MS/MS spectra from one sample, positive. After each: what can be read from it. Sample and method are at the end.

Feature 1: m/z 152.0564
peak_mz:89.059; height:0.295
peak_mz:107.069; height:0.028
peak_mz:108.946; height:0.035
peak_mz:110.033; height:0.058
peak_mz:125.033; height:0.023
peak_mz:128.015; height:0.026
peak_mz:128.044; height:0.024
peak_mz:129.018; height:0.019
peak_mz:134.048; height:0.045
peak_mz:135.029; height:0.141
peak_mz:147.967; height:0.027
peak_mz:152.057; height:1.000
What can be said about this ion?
Ion formula C5H6N5O+; adduct and structure open. Retention time: 31 s.

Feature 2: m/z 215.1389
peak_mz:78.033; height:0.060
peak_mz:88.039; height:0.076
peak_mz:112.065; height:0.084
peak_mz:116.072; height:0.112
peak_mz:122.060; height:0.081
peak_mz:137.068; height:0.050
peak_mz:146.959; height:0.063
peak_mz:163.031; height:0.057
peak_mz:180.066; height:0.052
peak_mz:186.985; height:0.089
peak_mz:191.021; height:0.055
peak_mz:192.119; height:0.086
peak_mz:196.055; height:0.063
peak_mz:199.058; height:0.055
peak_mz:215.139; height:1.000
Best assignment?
Ion formula C10H19N2O3+; adduct and structure open. This scan alone may not settle the call. Retention time: 31 s.

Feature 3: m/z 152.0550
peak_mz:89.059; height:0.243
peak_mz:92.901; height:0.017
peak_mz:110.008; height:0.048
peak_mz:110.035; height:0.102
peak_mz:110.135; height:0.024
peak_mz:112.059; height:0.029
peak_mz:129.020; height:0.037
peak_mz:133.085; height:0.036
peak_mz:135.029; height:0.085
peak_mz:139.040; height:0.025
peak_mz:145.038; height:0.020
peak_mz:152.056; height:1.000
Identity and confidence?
Ion formula C4H10NO5+; adduct and structure open. This scan alone may not settle the call. Retention time: 32 s.

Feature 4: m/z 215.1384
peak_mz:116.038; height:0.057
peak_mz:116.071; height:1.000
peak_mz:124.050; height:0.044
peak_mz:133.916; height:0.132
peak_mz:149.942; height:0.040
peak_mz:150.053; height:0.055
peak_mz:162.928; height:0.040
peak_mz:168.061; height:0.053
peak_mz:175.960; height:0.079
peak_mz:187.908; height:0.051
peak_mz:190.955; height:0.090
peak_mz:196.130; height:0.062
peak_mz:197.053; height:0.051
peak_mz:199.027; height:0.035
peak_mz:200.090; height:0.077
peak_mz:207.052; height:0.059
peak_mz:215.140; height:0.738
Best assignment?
C10H19N2O3+; most likely C10H18N2O3 as [M+H]+. No structure assigned. Likely class: Carboxylic acids and derivatives. This scan alone may not settle the call. Retention time: 40 s.
Assigned peaks: 215.140: C10H19N2O3+ (precursor); 116.071: C5H10NO2+ loss of C5H9NO

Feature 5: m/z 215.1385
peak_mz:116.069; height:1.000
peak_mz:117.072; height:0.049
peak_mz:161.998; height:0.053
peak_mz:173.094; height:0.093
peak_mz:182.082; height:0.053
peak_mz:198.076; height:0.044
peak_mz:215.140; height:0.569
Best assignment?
Ion formula C10H19N2O3+; adduct and structure open. This scan alone may not settle the call. Much of the strong signal is not assigned to this ion. Retention time: 41 s.

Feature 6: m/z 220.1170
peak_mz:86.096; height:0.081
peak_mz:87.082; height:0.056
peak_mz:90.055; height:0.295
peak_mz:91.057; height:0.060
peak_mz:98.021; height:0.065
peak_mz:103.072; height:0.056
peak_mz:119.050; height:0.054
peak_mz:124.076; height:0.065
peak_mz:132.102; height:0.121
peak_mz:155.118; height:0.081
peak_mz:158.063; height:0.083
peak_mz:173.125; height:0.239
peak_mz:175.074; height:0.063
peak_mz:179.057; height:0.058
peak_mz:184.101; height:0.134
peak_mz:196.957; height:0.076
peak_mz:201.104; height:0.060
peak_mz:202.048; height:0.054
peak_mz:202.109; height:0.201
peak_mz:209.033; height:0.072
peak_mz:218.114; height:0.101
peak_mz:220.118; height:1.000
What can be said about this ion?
Tentatively pantothenic acid, CC(C)(CO)C(O)C(=O)NCCC(=O)O (C9H17NO5, [M+H]+). Retention time: 48 s.

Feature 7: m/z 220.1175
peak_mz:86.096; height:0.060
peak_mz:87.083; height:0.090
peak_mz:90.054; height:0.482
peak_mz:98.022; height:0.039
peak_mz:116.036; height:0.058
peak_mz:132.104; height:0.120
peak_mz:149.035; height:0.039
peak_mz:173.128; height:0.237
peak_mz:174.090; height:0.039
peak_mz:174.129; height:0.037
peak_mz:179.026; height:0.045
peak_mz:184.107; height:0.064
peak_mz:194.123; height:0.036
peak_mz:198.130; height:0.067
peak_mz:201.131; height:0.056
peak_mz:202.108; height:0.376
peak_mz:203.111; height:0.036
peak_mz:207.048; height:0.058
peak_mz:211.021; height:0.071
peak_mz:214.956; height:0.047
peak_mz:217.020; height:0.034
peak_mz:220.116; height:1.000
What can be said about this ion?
Ion formula C9H18NO5+; adduct and structure open. Retention time: 48 s.

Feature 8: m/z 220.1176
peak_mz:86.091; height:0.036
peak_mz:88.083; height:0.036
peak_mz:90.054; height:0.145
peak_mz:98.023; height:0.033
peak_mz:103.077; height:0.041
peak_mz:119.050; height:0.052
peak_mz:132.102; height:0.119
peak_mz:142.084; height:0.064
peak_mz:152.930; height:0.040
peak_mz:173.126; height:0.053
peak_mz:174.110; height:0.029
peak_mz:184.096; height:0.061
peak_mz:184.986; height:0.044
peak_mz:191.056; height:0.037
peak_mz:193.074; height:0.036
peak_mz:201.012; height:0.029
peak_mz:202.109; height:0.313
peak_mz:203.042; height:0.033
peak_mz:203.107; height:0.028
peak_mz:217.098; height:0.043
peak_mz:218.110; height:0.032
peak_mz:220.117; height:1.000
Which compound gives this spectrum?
Ion formula C9H18NO5+; adduct and structure open. Retention time: 49 s.

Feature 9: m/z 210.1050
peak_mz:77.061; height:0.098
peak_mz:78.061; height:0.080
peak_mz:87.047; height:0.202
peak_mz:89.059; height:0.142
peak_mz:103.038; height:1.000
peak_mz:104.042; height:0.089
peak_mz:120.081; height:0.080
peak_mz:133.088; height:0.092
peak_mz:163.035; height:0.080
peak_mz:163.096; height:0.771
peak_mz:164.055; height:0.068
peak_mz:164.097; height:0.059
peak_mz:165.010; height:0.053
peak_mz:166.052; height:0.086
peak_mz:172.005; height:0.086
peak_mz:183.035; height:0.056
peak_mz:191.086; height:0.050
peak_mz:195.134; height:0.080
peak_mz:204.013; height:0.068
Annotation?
Fragments with one fitting formula: 120.081 C8H10N+. Retention time: 51 s.

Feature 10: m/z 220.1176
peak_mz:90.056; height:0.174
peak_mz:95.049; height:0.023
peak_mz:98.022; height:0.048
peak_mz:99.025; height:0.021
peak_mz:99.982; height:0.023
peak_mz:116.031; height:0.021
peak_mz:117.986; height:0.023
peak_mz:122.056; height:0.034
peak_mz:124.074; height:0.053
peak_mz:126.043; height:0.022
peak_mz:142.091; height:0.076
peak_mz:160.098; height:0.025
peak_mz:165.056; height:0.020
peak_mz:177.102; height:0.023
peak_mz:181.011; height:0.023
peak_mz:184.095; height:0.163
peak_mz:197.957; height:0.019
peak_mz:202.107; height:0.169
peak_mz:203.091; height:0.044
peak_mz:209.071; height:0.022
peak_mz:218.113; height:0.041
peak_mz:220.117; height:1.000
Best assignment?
Ion formula C9H18NO5+; adduct and structure open. This scan alone may not settle the call. Retention time: 53 s.

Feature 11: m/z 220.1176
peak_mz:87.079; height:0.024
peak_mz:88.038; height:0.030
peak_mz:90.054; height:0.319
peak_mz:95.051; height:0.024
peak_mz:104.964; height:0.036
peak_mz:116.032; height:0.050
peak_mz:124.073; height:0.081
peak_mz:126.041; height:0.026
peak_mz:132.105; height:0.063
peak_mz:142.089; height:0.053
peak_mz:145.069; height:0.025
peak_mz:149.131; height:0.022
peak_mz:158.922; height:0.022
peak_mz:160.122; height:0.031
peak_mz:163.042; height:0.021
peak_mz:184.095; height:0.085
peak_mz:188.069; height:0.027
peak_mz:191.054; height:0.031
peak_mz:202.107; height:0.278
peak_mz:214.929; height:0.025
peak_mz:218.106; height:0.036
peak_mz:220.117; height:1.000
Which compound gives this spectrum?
Likely pantothenic acid, CC(C)(CO)C(O)C(=O)NCCC(=O)O (C9H17NO5, [M+H]+). Likely class: Organooxygen compounds. This scan alone may not settle the call. Retention time: 54 s.
Assigned peaks: 220.117: C9H18NO5+ (precursor); 202.107: C9H16NO4+ loss of H2O; 90.054: C3H8NO2+ loss of C6H10O3; 88.038: C3H6NO2+ loss of C6H12O3; 87.079: C5H11O+ loss of C4H7NO4
Candidates for C9H17NO5 [M+H]+, with the chance of each: pantothenic acid, CC(C)(CO)C(O)C(=O)NCCC(=O)O (0.86); none of these (0.14)

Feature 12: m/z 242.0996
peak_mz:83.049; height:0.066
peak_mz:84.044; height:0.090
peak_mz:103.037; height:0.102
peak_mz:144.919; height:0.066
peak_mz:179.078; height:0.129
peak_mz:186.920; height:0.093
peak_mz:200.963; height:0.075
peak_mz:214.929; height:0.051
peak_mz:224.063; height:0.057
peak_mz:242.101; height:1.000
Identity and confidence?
Ion formula C9H17NNaO5+; adduct and structure open. This ion alone may not settle the call. Retention time: 55 s.

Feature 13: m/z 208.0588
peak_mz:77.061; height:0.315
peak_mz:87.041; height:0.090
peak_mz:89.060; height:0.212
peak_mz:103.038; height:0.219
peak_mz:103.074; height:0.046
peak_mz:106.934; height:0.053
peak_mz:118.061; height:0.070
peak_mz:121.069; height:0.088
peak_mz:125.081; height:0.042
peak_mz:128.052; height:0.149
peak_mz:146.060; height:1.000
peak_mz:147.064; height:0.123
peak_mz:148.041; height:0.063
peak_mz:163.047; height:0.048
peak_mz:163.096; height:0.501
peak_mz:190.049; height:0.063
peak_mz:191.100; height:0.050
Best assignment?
Fragments with one fitting formula: 103.038 C4H7O3+, 89.060 C4H9O2+. Often a marker: 89.060 (polyethylene glycol unit); isomers are possible. Retention time: 56 s.

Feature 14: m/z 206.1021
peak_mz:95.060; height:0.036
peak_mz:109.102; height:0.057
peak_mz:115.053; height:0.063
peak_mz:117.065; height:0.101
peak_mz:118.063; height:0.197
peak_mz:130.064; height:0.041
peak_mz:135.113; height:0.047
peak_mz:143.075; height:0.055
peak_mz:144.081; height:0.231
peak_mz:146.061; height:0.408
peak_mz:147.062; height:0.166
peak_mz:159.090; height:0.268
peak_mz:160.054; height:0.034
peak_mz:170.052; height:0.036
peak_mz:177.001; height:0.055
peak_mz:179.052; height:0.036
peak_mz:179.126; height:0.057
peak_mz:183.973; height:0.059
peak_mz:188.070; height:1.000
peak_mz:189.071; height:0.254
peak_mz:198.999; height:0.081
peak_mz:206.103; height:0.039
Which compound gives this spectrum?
Unknown. Retention time: 84 s.

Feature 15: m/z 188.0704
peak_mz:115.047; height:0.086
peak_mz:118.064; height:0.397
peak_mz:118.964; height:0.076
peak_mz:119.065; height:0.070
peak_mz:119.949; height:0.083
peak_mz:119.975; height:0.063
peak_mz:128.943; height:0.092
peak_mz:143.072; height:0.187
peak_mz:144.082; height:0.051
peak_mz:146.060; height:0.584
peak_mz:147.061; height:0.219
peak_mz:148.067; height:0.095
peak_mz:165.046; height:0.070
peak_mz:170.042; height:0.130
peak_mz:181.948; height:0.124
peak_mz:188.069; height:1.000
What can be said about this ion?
Ion formula C11H10NO2+; adduct and structure open. Retention time: 92 s.

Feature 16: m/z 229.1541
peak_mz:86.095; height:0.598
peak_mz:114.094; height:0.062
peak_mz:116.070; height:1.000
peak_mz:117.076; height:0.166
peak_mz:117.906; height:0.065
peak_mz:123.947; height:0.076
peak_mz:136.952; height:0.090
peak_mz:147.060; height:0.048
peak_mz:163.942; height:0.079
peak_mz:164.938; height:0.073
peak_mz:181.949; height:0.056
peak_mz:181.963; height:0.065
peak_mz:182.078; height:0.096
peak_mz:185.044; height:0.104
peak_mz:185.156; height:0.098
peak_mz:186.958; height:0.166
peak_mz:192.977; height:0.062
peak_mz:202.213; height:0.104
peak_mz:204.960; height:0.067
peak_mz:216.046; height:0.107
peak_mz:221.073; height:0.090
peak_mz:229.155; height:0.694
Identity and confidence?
C11H21N2O3+; most likely C11H20N2O3 as [M+H]+. No structure assigned. Retention time: 95 s.

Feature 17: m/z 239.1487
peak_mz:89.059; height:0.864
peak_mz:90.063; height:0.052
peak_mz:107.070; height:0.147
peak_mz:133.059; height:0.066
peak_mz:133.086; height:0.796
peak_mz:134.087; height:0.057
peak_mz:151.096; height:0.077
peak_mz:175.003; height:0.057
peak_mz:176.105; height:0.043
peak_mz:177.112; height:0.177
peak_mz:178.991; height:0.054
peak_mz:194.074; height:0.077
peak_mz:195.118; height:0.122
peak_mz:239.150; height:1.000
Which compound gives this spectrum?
Likely pentaethylene glycol, OCCOCCOCCOCCOCCO (C10H22O6, [M+H]+). Likely class: Organooxygen compounds. Retention time: 105 s.
Assigned peaks: 239.150: C10H23O6+ (precursor); 177.112: C8H17O4+ (piece *CCOCCOCCOCCO); 151.096: C6H15O4+ (piece *OCCOCCOCCO); 133.086: C6H13O3+ (piece *CCOCCOCCO); 107.070: C4H11O3+ (piece *OCCOCCO); 89.059: C4H9O2+ (piece *CCOCCO)
Candidates for C10H22O6 [M+H]+, with the chance of each: pentaethylene glycol, OCCOCCOCCOCCOCCO (0.74); none of these (0.26)

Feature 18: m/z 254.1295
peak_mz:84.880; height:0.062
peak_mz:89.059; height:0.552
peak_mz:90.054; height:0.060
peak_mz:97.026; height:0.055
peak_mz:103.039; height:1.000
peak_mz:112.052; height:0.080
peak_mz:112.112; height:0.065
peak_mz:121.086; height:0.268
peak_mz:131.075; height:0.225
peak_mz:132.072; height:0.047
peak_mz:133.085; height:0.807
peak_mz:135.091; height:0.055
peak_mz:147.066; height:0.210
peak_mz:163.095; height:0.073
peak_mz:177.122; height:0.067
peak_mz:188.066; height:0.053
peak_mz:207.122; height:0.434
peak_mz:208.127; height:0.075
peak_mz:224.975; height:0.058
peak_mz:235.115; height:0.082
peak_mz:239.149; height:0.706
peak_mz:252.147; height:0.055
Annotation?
Fragments with one fitting formula: 135.091 C8H11N2+, 112.112 C7H14N+. Retention time: 107 s.

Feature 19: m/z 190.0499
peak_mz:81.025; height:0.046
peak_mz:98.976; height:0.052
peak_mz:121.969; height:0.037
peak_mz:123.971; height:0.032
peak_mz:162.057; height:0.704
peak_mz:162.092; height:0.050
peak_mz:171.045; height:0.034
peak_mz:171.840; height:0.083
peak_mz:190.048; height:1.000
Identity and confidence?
Tentative composition C10H8NO3+. Retention time: 110 s.

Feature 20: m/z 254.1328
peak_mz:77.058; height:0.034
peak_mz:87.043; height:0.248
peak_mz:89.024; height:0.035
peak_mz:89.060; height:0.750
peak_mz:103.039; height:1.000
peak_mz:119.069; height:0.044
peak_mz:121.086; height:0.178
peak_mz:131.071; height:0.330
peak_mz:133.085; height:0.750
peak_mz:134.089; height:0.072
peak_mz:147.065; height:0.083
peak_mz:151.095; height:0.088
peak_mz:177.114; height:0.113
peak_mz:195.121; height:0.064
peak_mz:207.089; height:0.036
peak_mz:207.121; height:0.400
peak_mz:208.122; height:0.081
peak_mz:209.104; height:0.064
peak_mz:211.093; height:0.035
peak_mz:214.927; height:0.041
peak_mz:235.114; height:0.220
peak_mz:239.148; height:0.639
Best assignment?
Fragments with one fitting formula: 121.086 C5H13O3+, 103.039 C4H7O3+, 87.043 C4H7O2+. Retention time: 110 s.

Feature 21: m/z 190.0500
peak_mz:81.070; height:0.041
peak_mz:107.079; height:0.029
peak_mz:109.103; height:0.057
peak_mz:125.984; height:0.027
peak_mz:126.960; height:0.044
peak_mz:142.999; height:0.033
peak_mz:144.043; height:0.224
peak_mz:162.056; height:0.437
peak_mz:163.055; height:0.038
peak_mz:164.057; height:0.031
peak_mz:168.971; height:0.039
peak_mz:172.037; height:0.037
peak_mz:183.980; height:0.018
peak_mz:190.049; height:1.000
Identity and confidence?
Tentatively Kynurenic acid, O=C(O)c1cc(=O)c2ccccc2[nH]1 (C10H7NO3, [M+H]+). This scan alone may not settle the call. Retention time: 111 s.
Assigned peaks: 190.049: C10H8NO3+ (precursor); 162.056: C9H8NO2+ loss of CO; 144.043: C9H6NO+ loss of CH2O2
Candidates for C10H7NO3 [M+H]+, with the chance of each: Kynurenic acid, O=C(O)c1cc(=O)c2ccccc2[nH]1 (0.54); 8-hydroxy-2-quinolinecarboxylic acid, O=C(O)c1ccc2cccc(O)c2n1 (0.10); none of these (0.36)

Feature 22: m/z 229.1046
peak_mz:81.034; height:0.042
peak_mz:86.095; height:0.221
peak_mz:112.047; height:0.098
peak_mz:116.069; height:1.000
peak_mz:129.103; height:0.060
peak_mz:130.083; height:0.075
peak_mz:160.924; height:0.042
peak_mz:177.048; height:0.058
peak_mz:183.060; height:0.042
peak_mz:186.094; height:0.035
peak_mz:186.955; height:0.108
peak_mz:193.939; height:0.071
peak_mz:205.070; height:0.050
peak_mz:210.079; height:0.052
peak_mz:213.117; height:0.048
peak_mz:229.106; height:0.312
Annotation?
Fragments with one fitting formula: 86.095 C5H12N+. Often a marker: 86.095 (leucine or isoleucine immonium); isomers are possible. Retention time: 117 s.

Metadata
Sample origin: Homo sapiens
Instrument: maXis impact HD
Study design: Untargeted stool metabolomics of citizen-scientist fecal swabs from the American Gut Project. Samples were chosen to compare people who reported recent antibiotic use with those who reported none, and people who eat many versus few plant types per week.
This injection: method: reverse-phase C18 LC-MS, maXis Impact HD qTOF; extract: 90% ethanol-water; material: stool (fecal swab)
Data set: American Gut Phase 1 - Metabolomics
Accession: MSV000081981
